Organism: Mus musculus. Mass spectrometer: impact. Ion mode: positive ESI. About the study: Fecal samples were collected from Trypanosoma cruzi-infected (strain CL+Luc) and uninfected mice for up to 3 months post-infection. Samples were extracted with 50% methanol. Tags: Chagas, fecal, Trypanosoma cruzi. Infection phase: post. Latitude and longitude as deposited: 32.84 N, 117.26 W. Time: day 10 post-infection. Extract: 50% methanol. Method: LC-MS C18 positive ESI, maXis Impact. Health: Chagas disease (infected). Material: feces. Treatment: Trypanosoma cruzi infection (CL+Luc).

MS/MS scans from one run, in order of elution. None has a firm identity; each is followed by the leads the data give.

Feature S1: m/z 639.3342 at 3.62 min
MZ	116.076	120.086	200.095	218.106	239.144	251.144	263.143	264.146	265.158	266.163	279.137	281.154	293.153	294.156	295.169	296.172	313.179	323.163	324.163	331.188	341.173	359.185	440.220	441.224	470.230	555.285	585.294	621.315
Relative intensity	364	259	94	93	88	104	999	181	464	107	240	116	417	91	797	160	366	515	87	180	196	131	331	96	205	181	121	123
assignment	-	-	-	-	C17H19O+	C18H19O+	-	-	C14H21N2O3+	-	-	-	-	-	-	-	-	C16H23N2O5+	-	C15H27N2O6+	C16H25N2O6+	-	-	-	-	-	C30H41N4O8+ (3 H2O lost)	C30H45N4O10+ (H2O lost)
Tentative composition C30H47N4O11+. Estimated probability 0.64.
Possible structures for C30H46N4O11 [M+H]+ (probability): CC(C)CC(NC(=O)C(NCC(=O)C(O)C(O)C(O)CO)C(C)O)C(=O)NC(Cc1ccccc1)C(=O)N1CCCC1C(=O)O (in silico) 0.14; other 0.86

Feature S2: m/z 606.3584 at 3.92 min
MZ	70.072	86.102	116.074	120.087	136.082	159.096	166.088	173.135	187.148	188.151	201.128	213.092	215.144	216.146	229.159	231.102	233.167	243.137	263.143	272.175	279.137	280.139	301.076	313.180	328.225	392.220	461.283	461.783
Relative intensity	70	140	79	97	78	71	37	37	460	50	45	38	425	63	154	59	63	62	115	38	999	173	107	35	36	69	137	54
assignment	-	-	-	-	-	-	-	-	C14H19+	-	C14H17O+	-	C15H19O+	-	C16H21O+	C14H15O3+	-	-	-	-	-	-	-	-	-	C20H30N3O5+	C29H37N2O3+	-
Ion C30H48N5O8+, likely [M+H]+ of C30H47N5O8; structure open. Class: Polypeptides. Estimated probability 0.86.

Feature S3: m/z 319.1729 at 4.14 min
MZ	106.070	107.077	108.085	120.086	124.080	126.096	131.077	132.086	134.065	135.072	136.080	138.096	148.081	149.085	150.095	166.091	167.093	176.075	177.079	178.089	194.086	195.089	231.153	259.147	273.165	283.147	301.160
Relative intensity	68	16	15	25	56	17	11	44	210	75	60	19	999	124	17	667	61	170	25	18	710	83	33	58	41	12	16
Ranked ion formulas (unconfirmed): C14H27N2O4S+ (score 0.15, explains 84%).

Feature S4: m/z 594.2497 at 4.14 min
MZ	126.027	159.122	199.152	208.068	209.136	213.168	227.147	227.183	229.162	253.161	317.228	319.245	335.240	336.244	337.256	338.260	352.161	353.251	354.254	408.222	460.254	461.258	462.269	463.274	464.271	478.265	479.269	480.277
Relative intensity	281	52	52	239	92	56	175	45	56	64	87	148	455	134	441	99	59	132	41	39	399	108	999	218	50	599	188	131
assignment	-	C9H19S+	C12H23S+	-	C13H21S+	C13H25S+	C13H23OS+	-	-	-	C24H29+	-	-	-	-	-	-	-	-	-	-	-	-	-	-	-	-	-
Tentative composition C26H44NO10S2+. Class: Steroids and steroid derivatives. Estimated probability 0.64.
Possible structures for C26H43NO10S2 [M+H]+ (probability): CC(CCC(=O)NCCS(=O)(=O)O)C1CCC2C3C(O)C=C4CC(OS(=O)(=O)O)CCC4(C)C3CC(O)C12C 0.30; other 0.70

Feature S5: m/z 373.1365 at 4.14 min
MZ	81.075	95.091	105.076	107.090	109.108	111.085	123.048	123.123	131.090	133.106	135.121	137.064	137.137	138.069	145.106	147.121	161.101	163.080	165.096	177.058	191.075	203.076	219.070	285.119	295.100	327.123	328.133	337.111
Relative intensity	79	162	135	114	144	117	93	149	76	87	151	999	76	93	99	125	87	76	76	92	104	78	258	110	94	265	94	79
Probably not a sample metabolite as such: calcium adduct ion, CaC12H29O10+. Estimated probability 0.51.

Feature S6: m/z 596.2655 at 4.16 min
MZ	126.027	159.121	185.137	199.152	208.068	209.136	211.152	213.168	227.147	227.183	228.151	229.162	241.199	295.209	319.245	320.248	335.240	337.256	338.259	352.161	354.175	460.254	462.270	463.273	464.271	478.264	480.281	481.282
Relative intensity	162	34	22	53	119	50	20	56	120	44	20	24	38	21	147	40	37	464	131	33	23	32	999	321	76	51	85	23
assignment	-	-	-	C12H23S+	-	C13H21S+	-	C13H25S+	C13H23OS+	C14H27S+	-	-	-	-	-	-	-	-	-	-	-	-	-	-	-	-	-	-
[M+H]+ of C26H45NO10S2; a weak lead is 3-Sulfocholyltaurine, CC(CCC(=O)NCCS(=O)(=O)O)C1CCC2C3C(O)CC4CC(OS(=O)(=O)O)CCC4(C)C3CC(O)C12C or something close to it. Estimated probability 0.53.
Possible structures for C26H45NO10S2 [M+H]+ (probability): 3-Sulfocholyltaurine, CC(CCC(=O)NCCS(=O)(=O)O)C1CCC2C3C(O)CC4CC(OS(=O)(=O)O)CCC4(C)C3CC(O)C12C 0.40; CC(CCC(=O)NCCS(=O)(=O)O)C1CCC2C3C(OS(=O)(=O)O)CC4CC(O)CCC4(C)C3CC(O)C12C 0.13; CC(CCC(=O)NCCS(=O)(=O)O)C1CCC2C3C(OS(=O)(=O)O)C(O)C4CC(O)CCC4(C)C3CCC12C 0.06; other 0.41

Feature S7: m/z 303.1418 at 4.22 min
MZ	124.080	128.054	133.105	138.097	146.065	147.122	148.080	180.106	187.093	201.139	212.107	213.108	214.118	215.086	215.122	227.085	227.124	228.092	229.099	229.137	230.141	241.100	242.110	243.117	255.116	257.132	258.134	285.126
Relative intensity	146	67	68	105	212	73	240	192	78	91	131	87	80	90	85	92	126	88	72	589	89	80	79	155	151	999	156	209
assignment	-	C6H10NS+	C7H17S+	-	C6H12NOS+	C8H19S+	C6H14NOS+	C7H18NO2S+	C8H15N2OS+	C13H17N2+	-	C10H17N2OS+ (C3H6O3 lost)	-	C9H15N2O2S+ (C4H8O2 lost)	C10H19N2OS+ (C3H4O3 lost)	C10H15N2O2S+ (C3H8O2 lost)	C11H19N2OS+ (C2H4O3 lost)	-	-	C11H21N2OS+ (C2H2O3 lost)	-	-	-	C11H19N2O2S+ (C2H4O2 lost)	C12H19N2O2S+ (CH4O2 lost)	C12H21N2O2S+ (CH2O2 lost)	-	C13H21N2O3S+ (H2O lost)
Tentative composition C13H23N2O4S+. This scan alone may not settle the call. Estimated probability 0.66.

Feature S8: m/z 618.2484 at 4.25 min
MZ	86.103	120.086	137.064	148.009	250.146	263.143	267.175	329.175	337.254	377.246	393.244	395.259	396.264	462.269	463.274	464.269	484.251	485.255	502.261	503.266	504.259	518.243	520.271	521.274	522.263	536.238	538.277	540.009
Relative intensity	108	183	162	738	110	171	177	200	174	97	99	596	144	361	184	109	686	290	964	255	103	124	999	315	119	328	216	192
assignment	-	C5H14NS+	C5H13O2S+	-	C14H20NO3+	-	-	-	-	-	-	-	-	-	-	-	-	-	-	-	-	-	-	-	-	-	-	-
Tentative composition C26H46NNaO10PS+. Estimated probability 0.58.
Possible structures for C26H46NO10PS [M+Na]+ (probability): CC(CCC(=O)NCCS(=O)(=O)O)C1CCC2C3C(O)CC4CC(OP(=O)(O)O)CCC4(C)C3CC(O)C12C 0.14; other 0.86

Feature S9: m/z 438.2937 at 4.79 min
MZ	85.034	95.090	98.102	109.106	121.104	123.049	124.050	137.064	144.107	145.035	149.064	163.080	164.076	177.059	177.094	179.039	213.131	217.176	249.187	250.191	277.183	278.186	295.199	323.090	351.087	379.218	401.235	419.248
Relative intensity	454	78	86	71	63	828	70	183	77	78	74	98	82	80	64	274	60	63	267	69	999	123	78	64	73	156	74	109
Losses from the precursor: C3H9N to 379.218.

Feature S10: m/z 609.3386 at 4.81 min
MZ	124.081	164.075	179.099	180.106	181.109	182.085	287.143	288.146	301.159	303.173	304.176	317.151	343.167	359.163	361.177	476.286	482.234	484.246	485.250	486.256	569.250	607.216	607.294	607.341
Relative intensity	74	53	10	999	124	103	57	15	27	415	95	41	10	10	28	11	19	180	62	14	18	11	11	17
Ion C33H45N4O7+, likely [M+H]+ of C33H44N4O7; structure open.

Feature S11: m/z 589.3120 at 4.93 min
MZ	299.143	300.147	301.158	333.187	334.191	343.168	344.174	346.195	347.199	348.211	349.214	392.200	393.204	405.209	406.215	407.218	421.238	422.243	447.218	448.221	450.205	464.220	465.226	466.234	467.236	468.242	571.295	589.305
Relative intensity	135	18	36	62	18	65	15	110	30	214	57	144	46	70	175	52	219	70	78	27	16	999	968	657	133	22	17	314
Ranked ion formulas (unconfirmed): C26H45N4O11+ (score 0.11, explains 97%).

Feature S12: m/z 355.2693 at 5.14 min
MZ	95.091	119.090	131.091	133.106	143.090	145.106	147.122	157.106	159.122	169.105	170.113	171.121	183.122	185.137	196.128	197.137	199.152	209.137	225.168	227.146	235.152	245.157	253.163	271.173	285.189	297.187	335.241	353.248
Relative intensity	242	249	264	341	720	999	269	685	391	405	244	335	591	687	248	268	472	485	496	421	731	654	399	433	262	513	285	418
Ranked ion formulas (unconfirmed): C21H39O2S+ (score 0.58, explains 89%). Under C21H39O2S+: main product ions: 297.187 C17H29O2S+, 285.189 C16H29O2S+, 271.173 C15H27O2S+, 253.163 C15H25OS+, 245.157 C13H25O2S+, 227.146 C13H23OS+, 225.168 C14H25S+, 209.137 C13H21S+, 199.152 C12H23S+, 197.137 C12H21S+, 185.137 C11H21S+, 183.122 C11H19S+, 171.121 C10H19S+, 169.105 C10H17S+, 159.122 C9H19S+, 157.106 C9H17S+, 147.122 C8H19S+, 145.106 C8H17S+, 143.090 C8H15S+, 133.106 C7H17S+, 131.091 C7H15S+, 119.090 C6H15S+.

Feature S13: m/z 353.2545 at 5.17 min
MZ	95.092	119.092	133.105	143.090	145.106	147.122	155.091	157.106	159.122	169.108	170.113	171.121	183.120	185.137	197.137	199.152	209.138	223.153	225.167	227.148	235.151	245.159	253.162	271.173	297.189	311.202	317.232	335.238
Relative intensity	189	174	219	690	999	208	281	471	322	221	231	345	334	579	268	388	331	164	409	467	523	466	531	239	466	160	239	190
Ranked ion formulas (unconfirmed): C21H37O2S+ (score 0.43, explains 100%). Losses from the precursor: 2 H2O to 317.232.

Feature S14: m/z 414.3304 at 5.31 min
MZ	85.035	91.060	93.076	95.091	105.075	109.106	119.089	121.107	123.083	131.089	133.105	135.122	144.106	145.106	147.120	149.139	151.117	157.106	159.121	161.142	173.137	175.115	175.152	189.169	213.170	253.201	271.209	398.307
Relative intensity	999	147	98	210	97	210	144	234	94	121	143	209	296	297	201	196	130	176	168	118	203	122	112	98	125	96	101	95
Small ions: 161.142 C6H17N4O+, 149.139 C5H17N4O+, 123.083 C8H11O+.

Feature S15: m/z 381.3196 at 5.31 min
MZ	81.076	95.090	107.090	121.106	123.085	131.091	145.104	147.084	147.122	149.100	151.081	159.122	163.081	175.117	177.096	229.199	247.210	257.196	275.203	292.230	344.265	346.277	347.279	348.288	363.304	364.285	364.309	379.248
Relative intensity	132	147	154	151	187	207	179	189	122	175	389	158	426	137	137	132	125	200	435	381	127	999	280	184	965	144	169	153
Not annotated.

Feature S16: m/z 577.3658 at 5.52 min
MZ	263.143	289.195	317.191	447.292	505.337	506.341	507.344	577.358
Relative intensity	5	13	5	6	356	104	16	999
Ranked ion formulas (unconfirmed): C33H54O6P+ (score 0.12, explains 100%).

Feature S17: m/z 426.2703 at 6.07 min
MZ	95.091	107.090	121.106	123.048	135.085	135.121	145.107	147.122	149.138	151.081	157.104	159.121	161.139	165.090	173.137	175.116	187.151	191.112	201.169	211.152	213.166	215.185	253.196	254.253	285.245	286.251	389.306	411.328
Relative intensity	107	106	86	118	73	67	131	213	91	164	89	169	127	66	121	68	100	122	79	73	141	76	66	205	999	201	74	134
Tentative composition C26H36NO4+. This scan alone may not settle the call. Some main peaks are unassigned, so the spectrum may be mixed.

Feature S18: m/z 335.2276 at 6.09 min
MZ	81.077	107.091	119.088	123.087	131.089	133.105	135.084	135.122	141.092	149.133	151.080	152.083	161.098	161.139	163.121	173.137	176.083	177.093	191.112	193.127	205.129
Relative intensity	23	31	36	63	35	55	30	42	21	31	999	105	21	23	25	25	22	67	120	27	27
Ranked ion formulas (unconfirmed): C17H35O4S+ (score 0.38, explains 67%).

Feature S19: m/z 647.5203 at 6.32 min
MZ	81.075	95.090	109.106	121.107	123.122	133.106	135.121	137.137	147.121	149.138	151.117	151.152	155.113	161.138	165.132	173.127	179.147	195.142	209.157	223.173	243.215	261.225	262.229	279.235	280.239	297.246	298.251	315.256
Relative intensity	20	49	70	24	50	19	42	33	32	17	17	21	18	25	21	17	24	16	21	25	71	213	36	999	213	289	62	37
assignment	-	-	-	-	-	-	-	-	-	-	-	-	-	-	-	-	-	-	-	-	-	C18H29O+	-	C18H31O2+	-	C18H33O3+	-	-
Tentative composition C36H71O9+. Estimated probability 0.57.
